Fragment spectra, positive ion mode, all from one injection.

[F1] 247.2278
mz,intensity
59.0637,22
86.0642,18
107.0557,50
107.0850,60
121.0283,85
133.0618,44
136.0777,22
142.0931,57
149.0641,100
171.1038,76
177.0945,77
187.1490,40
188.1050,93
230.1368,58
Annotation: No formula scored well. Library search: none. RT = 1.2 min

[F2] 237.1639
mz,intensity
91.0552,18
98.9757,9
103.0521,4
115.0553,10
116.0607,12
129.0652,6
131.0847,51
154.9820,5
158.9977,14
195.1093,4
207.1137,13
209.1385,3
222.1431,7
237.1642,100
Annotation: Ranked ion formulas (unconfirmed): C18H21+, score 0.58. Assuming C18H21+: fragments: 131.0847 C10H11+, 91.0552 C7H7+. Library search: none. RT = 1.2 min

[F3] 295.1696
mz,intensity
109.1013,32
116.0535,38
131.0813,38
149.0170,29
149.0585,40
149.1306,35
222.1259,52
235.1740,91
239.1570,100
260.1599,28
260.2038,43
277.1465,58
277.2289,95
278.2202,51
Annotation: By mass alone: 131.0813 C5H11N2O2+, 109.1013 C8H13+. No formula scored well. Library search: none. RT = 1.3 min

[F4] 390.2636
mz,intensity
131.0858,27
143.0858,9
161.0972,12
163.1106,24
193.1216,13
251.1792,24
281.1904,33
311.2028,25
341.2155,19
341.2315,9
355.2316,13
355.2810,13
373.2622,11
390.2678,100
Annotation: By mass alone: 143.0858 C11H11+, 131.0858 C10H11+. No formula scored well. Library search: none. RT = 1.3 min

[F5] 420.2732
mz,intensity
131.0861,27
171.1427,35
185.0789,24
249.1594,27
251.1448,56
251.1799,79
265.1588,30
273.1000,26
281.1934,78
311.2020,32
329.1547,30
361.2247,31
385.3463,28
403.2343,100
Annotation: By mass alone: 131.0861 C10H11+. No formula scored well. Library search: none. RT = 1.4 min

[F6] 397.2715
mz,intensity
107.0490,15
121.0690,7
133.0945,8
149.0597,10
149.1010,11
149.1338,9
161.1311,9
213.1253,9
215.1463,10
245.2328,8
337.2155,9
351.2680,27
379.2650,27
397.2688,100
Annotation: No formula scored well. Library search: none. RT = 1.5 min

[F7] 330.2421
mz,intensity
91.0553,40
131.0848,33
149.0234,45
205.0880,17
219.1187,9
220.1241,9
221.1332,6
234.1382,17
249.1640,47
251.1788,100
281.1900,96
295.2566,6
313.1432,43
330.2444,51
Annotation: Best ion formula, uncertain: C21H32NO2+. Estimated probability 0.89. RT = 1.5 min.
Peak formulas, by exact mass: 91.0553 C7H7+; 131.0848 C10H11+; 249.1640 C19H21+ (loss of C2H11NO2); 251.1788 C19H23+ (loss of C2H9NO2); 281.1900 C20H25O+ (loss of CH7NO); 330.2444 precursor

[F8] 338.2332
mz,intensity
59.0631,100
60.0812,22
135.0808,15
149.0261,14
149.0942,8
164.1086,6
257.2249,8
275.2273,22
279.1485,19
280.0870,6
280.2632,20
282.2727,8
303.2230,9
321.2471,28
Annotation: By mass alone: 135.0808 C9H11O+, 60.0812 C3H10N+. No formula scored well. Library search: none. RT = 1.5 min

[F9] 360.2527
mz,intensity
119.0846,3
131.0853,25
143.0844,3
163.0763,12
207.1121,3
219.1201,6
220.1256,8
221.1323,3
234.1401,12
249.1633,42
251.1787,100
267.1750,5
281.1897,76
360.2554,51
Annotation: Best ion formula, uncertain: C22H34NO3+. Estimated probability 0.88. RT = 1.5 min.
Peak formulas, by exact mass: 131.0853 C10H11+; 163.0763 C10H11O2+; 249.1633 C19H21+; 251.1787 C19H23+; 267.1750 C19H23O+ (loss of C3H11NO2); 281.1897 C20H25O+ (loss of C2H9NO2); 360.2554 precursor

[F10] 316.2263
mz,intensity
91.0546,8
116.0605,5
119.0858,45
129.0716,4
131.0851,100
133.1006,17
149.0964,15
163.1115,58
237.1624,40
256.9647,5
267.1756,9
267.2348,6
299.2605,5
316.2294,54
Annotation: Best ion formula, uncertain: C20H30NO2+. Estimated probability 0.80. RT = 1.7 min.
Peak formulas, by exact mass: 91.0546 C7H7+; 119.0858 C9H11+; 131.0851 C10H11+; 133.1006 C10H13+; 149.0964 C10H13O+; 163.1115 C11H15O+; 237.1624 C18H21+ (loss of C2H9NO2); 267.1756 C19H23O+ (loss of CH7NO); 316.2294 precursor

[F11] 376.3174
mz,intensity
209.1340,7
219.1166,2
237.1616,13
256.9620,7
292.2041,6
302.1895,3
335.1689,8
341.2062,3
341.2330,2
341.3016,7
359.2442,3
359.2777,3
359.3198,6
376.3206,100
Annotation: Best ion formula, uncertain: C22H43NNaO2+. This ion alone may not settle the call. RT = 1.9 min

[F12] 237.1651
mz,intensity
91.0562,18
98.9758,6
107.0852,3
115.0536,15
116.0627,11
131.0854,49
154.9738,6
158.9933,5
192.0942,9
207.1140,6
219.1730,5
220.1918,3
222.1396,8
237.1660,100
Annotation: By mass alone: 131.0854 C10H11+, 115.0536 C9H7+, 107.0852 C8H11+. No formula scored well. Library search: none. RT = 2.0 min

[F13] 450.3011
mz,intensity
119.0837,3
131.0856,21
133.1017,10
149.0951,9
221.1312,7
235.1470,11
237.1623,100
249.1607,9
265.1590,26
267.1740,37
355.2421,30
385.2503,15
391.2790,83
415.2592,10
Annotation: Best ion formula, uncertain: C29H40NO3+. Estimated probability 0.66. RT = 2.3 min.
Peak formulas, by exact mass: 131.0856 C10H11+; 133.1017 C10H13+; 149.0951 C10H13O+; 221.1312 C17H17+; 235.1470 C18H19+; 237.1623 C18H21+; 265.1590 C19H21O+; 267.1740 C19H23O+; 355.2421 C27H31+ (loss of C2H9NO3); 385.2503 C28H33O+ (loss of CH7NO2)

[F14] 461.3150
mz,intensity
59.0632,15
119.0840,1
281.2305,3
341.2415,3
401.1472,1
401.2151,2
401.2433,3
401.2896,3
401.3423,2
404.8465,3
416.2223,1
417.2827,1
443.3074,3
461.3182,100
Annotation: Best ion formula, uncertain: C30H41N2O2+. This ion alone may not settle the call. RT = 2.3 min

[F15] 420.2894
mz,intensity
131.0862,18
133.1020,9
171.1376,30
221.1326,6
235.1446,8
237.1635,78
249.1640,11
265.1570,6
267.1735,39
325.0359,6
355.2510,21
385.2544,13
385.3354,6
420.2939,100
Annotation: Ranked ion formulas (unconfirmed): C28H38NO2+, score 0.86. Assuming C28H38NO2+: main product ions: 385.2544 C28H33O+, 267.1735 C19H23O+, 265.1570 C19H21O+, 249.1640 C19H21+, 237.1635 C18H21+, 221.1326 C17H17+, 171.1376 C10H19O2+, 133.1020 C10H13+, 131.0862 C10H11+. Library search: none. RT = 2.4 min

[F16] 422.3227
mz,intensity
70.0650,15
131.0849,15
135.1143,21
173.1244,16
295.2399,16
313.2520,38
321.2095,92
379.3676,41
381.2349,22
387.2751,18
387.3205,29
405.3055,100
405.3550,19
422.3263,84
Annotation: By mass alone: 131.0849 C10H11+, 70.0650 C4H8N+. No formula scored well. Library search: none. RT = 2.4 min

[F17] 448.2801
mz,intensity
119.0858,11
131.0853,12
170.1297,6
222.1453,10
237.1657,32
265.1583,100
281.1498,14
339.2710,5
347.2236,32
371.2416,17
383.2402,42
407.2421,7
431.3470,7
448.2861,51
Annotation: By mass alone: 131.0853 C10H11+, 119.0858 C9H11+. No formula scored well. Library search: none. RT = 2.7 min

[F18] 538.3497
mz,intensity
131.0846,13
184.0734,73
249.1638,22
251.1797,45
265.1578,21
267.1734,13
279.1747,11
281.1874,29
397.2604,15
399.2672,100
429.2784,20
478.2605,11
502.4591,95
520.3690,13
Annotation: Best ion formula, uncertain: C26H53NO8P+. Class: Glycerophospholipids. Estimated probability 0.56. RT = 2.7 min.
Peak formulas, by exact mass: 131.0846 C10H11+; 184.0734 C5H15NO4P+; 249.1638 C19H21+; 251.1797 C19H23+; 279.1747 C20H23O+; 281.1874 C13H30O4P+; 429.2784 C23H42O5P+

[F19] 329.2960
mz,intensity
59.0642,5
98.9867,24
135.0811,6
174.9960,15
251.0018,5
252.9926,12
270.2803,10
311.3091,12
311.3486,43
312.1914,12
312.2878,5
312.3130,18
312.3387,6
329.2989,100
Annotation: No formula scored well. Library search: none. RT = 3.2 min

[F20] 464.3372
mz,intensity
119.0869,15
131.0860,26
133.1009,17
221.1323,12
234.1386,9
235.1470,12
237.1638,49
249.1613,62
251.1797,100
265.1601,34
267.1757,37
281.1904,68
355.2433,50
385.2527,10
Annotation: Best ion formula, uncertain: C27H46NO5+. RT = 3.3 min

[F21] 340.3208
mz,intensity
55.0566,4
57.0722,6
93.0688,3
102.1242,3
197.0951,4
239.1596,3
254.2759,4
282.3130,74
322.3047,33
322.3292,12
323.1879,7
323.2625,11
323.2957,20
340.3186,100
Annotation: Composition C21H42NO2+; not identified further. RT = 3.4 min

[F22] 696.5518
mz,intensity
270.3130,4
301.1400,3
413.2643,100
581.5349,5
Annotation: Ranked ion formulas (unconfirmed): C37H79NO8P+, score 0.12. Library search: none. RT = 3.4 min

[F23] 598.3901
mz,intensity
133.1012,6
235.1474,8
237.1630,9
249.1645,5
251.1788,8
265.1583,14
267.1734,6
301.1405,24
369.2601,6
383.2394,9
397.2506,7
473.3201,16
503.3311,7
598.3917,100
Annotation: By mass alone: 133.1012 C10H13+. No formula scored well. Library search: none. RT = 3.5 min

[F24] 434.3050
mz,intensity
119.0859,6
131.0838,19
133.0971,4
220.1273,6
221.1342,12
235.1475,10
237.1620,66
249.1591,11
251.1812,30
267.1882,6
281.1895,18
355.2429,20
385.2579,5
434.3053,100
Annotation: By mass alone: 133.0971 C5H13N2O2+, 119.0859 C9H11+. No formula scored well. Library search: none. RT = 3.6 min

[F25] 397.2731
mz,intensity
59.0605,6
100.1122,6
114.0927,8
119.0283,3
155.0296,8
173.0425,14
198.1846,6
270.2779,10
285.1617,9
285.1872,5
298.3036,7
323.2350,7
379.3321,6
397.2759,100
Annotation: By mass alone: 100.1122 C6H14N+, 59.0605 C2H7N2+. No formula scored well. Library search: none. RT = 3.7 min

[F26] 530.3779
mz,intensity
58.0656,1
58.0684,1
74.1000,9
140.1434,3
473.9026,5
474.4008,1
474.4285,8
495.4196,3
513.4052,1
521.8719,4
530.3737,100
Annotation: By mass alone: 140.1434 C9H18N+, 58.0656 C3H8N+. No formula scored well. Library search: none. RT = 3.7 min

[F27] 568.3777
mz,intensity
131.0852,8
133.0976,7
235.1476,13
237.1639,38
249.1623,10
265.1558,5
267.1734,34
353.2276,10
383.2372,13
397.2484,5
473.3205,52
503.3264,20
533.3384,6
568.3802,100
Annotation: Mass differences fit H2O + NH3 to 533.3384. By mass alone: 131.0852 C10H11+. No formula scored well. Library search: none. RT = 3.8 min

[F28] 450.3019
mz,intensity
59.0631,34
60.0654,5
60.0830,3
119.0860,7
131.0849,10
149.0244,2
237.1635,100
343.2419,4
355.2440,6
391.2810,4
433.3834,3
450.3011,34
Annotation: By mass alone: 131.0849 C10H11+, 119.0860 C9H11+. No formula scored well. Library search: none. RT = 3.9 min

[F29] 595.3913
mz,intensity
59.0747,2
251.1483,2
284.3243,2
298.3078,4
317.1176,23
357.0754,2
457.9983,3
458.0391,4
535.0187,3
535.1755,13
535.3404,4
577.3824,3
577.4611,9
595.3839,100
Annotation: Mass differences fit H2O to 577.3824. No formula scored well. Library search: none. RT = 3.9 min

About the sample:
Sample origin: Mus musculus
Treatment: high-fat diet, diet reversed to control
Time: 24 weeks of age
Material: sciatic nerve
Strain: C57BL/6
Data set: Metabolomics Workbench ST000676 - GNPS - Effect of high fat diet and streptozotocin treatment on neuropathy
